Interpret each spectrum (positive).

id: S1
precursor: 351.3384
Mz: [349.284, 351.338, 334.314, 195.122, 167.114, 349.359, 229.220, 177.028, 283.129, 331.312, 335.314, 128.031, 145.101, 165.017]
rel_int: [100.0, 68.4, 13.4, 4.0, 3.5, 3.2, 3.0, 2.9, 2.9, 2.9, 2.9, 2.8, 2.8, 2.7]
Tentative composition C22H43N2O+. A better scan would help confirm this. Eluted at 5.5 min.

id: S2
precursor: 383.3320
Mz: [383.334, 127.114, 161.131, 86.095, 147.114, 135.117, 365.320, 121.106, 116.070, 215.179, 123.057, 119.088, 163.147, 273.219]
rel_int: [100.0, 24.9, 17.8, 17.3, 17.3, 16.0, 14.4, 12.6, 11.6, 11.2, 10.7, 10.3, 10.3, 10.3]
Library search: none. Formula: undetermined. Low-mass fragments fit 135.117 C10H15+, 116.070 C5H10NO2+. Eluted at 5.3 min.

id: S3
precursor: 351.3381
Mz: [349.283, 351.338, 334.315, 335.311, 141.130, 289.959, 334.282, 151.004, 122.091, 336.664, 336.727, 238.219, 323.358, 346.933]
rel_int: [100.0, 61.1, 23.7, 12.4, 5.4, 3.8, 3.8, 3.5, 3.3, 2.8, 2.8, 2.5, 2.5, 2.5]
Tentative composition C22H43N2O+. A better scan would help confirm this. Eluted at 5.5 min.

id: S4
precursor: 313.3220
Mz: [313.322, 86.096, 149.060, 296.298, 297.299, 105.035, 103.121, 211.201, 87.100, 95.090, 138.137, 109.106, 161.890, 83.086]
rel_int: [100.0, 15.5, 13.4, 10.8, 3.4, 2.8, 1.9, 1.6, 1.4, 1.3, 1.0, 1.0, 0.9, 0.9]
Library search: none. Formula: undetermined. Low-mass fragments fit 86.096 C5H12N+, 83.086 C6H11+. Eluted at 5.2 min.

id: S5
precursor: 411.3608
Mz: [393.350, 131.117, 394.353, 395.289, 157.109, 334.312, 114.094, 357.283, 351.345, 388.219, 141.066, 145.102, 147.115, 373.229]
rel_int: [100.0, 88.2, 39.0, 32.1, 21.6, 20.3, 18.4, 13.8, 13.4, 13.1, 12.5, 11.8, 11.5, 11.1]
Tentative composition C24H47N2O3+. A better scan would help confirm this. Eluted at 5.4 min.

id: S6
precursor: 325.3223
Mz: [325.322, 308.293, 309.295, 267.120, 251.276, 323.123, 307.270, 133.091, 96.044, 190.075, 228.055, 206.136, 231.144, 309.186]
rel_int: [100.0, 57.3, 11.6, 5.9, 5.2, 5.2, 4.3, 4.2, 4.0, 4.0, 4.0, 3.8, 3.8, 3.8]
Tentative composition C20H41N2O+. Eluted at 5.3 min.

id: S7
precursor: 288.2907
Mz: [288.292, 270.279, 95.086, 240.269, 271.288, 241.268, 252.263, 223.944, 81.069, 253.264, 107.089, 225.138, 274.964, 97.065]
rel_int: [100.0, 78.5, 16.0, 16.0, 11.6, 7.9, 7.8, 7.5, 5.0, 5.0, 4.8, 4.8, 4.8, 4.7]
assignment: ["precursor", "C17H36NO+", "C7H11+", "C16H34N+", null, null, null, null, "C6H9+", null, null, null, null, "C6H9O+"]
Ion C17H38NO2+, likely [M+H]+ of C17H37NO2; structure open. Eluted at 5.3 min.

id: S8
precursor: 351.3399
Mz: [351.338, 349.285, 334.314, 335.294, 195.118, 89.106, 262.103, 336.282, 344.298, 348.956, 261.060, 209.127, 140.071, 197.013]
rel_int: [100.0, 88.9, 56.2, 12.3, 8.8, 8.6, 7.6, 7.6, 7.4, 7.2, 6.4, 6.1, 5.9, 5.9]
Tentative composition C22H43N2O+. A better scan would help confirm this. Eluted at 5.5 min.

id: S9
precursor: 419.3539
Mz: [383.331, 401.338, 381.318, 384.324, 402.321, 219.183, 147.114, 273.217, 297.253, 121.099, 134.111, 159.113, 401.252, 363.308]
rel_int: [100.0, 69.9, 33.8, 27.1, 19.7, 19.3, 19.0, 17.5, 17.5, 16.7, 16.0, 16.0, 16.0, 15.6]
Tentative composition C27H47O3+. Much of the strong signal is not assigned to this ion. Eluted at 5.2 min.

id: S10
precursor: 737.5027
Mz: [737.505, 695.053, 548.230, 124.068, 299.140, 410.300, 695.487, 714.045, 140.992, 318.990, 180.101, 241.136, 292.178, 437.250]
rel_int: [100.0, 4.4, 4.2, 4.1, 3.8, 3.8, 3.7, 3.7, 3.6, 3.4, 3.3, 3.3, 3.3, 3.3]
Tentative composition C36H74NaO13+. Another ion of the same compound would help confirm this. Eluted at 5.4 min.

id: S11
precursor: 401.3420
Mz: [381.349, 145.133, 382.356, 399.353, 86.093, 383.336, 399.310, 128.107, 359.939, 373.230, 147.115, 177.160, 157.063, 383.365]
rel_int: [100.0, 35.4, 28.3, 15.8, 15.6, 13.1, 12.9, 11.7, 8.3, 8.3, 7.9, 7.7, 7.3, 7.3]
Tentative composition C27H45O2+. Much of the strong signal is not assigned to this ion. Eluted at 5.2 min.

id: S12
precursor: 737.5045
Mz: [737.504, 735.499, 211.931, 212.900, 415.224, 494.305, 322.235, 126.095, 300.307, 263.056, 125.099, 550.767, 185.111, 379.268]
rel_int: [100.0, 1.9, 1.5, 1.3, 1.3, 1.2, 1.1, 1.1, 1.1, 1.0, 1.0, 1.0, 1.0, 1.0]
The ion is C36H74NaO13+. Another ion of the same compound would help confirm this. Eluted at 5.4 min.

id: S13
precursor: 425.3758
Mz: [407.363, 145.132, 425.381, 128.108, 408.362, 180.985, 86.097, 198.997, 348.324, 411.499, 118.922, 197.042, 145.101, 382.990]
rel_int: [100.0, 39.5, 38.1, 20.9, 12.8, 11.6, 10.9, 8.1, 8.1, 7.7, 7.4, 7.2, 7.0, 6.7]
assignment: ["C25H47N2O2+", null, null, "C7H14NO+", null, null, "C5H12N+", null, null, null, null, null, "C11H13+", null]
Tentative composition C25H49N2O3+. Eluted at 5.4 min.

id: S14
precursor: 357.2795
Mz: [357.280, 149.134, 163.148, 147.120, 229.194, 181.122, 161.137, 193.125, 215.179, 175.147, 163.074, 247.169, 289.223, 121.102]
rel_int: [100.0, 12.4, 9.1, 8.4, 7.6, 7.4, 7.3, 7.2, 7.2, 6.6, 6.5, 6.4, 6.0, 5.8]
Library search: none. Formula: undetermined. Low-mass fragments fit 163.148 C12H19+. Eluted at 5.2 min.

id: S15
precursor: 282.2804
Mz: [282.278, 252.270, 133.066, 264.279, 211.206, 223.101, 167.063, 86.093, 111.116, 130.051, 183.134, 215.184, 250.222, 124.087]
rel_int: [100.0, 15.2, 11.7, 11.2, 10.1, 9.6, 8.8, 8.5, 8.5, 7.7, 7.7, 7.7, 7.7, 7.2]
Tentative composition C18H36NO+. Eluted at 5.4 min.

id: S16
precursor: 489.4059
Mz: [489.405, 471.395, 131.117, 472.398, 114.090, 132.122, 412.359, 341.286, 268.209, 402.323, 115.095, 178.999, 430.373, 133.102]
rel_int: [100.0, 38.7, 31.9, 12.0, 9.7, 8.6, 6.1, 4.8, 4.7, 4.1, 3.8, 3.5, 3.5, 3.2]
assignment: ["precursor", "C30H51N2O2+", "C6H15N2O+", null, null, null, "C28H46NO+", "C24H37O+", null, "C25H42N2O2+•", null, null, null, "C10H13+"]
Ion C30H53N2O3+, likely [M+H]+ of C30H52N2O3; structure open. Eluted at 5.4 min.
Candidates for C30H52N2O3 [M+H]+, with the chance of each: CC(=O)NCCCCNC(=O)CCC(C)C1CCC2C3CCC4CC(O)CCC4(C)C3CCC12C (in silico), p=13%; CC(CCC(=O)N1CCN(CCO)CC1)C1CCC2C3CCC4CC(O)CCC4(C)C3CCC12C, p=6%; not listed, p=81%

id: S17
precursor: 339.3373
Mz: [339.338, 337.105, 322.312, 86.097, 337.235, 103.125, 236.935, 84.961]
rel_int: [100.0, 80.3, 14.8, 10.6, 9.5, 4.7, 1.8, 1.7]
Tentative composition C21H43N2O+. Eluted at 5.4 min.

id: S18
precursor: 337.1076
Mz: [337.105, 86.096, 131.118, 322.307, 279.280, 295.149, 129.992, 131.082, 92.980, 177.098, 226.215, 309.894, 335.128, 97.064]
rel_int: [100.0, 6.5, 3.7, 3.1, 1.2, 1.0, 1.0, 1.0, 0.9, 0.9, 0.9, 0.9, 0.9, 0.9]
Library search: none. Formula: undetermined. Low-mass fragments fit 131.118 C6H15N2O+, 86.096 C5H12N+. Eluted at 5.5 min.

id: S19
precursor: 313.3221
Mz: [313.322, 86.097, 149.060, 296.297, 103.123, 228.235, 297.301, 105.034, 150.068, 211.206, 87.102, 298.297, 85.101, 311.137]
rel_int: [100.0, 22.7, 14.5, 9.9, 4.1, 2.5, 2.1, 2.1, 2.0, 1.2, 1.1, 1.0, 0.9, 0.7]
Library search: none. Formula: undetermined. Neutral losses: NH3 to 296.297. Low-mass fragments fit 103.123 C5H15N2+, 86.097 C5H12N+. Eluted at 5.2 min.

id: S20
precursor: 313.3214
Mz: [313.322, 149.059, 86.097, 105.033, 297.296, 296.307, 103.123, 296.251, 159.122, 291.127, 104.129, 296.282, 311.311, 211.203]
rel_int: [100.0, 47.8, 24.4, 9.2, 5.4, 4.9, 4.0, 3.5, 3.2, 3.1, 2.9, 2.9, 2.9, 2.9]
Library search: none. Formula: undetermined. Low-mass fragments fit 103.123 C5H15N2+, 86.097 C5H12N+. Eluted at 5.2 min.

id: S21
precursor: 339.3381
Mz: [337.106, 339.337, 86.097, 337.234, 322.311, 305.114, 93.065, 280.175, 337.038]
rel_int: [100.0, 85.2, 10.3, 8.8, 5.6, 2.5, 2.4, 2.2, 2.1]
Tentative composition C21H43N2O+. Eluted at 5.4 min.

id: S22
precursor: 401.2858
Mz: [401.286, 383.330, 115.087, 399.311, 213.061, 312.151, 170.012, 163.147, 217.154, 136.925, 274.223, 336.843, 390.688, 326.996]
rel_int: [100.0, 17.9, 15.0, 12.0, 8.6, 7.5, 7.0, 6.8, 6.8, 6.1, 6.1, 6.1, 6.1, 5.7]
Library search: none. Formula: undetermined. Low-mass fragments fit 115.087 C5H11N2O+. Eluted at 5.5 min.

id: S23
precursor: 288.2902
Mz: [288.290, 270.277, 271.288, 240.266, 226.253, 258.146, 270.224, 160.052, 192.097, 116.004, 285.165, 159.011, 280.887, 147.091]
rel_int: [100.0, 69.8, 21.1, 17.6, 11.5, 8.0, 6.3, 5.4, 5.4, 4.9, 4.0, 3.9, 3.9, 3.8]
Tentative composition C17H38NO2+. Eluted at 5.3 min.

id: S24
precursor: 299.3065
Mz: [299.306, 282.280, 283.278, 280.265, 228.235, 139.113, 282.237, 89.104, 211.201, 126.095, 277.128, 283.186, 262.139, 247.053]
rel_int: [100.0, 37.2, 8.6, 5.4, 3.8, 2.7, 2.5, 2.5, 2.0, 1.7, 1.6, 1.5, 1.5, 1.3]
assignment: ["precursor", "C18H36NO+", null, null, null, null, null, null, null, null, null, null, null, null]
[M+H]+ of C18H38N2O; a weak lead is N-(4-aminobutyl)tetradecanamide, CCCCCCCCCCCCCC(=O)NCCCCN or something close to it. Eluted at 5.2 min.
Candidates for C18H38N2O [M+H]+, with the chance of each: N-(4-aminobutyl)tetradecanamide, CCCCCCCCCCCCCC(=O)NCCCCN, p=22%; not listed, p=78%

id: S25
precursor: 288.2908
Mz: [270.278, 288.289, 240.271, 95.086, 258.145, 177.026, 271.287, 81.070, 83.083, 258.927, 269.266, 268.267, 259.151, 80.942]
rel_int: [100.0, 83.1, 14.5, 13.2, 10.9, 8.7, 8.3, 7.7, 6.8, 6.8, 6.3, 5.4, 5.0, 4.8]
assignment: ["C17H36NO+", "precursor", null, "C7H11+", null, null, null, "C6H9+", null, null, null, null, null, null]
Ion C17H38NO2+, likely [M+H]+ of C17H37NO2; structure open. Eluted at 5.3 min.

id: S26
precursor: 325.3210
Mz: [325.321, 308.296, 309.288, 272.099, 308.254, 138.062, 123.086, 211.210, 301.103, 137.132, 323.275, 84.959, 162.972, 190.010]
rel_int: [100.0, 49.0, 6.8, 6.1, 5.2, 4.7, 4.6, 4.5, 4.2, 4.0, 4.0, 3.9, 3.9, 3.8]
assignment: ["precursor", "C20H38NO+", null, null, null, null, null, null, null, null, null, null, null, null]
Ion C20H41N2O+, likely [M+H]+ of C20H40N2O; structure open. Eluted at 5.3 min.

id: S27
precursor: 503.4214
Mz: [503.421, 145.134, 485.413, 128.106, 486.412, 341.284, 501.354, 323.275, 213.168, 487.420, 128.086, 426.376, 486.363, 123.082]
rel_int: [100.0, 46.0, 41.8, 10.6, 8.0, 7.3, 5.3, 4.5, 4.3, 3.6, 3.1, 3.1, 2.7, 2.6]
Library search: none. Formula candidates: C31H55N2O3+ (score 0.91, explains 44%). The first would be C31H54N2O3 as [M+H]+. Under C31H55N2O3+: assigned ions: 485.413 C31H53N2O2+, 426.376 C29H48NO+, 341.284 C24H37O+, 145.134 C7H17N2O+, 128.106 C7H14NO+. Neutral losses: H2O to 485.413. Eluted at 5.6 min.

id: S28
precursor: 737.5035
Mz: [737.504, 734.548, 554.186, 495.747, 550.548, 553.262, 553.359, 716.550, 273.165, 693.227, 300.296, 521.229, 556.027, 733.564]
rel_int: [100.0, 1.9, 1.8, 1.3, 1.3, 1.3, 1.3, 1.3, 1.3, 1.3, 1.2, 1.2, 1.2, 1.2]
The ion is C36H74NaO13+. Another ion of the same compound would help confirm this. Eluted at 5.4 min.

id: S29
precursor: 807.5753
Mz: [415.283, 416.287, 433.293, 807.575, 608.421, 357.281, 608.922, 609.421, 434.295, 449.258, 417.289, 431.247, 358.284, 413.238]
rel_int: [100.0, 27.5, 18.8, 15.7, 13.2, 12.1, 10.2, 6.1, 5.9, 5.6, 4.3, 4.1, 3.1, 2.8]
assignment: [null, null, "C24H42NaO5+", "precursor", null, "C24H37O2+", null, null, null, null, null, null, null, null]
The ion is C48H80NaO8+. A better scan would help confirm this. Eluted at 5.3 min.

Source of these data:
Sample origin: Homo sapiens
MS platform: impact
Study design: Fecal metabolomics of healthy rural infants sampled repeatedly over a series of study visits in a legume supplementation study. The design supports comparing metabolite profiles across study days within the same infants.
Run details: extract: ethanol-water (9:1); clinical group: healthy; time: day 2; material: feces; method: C18 reverse phase, ESI positive, Maxis Impact HD
Study: Malawi Legume Study
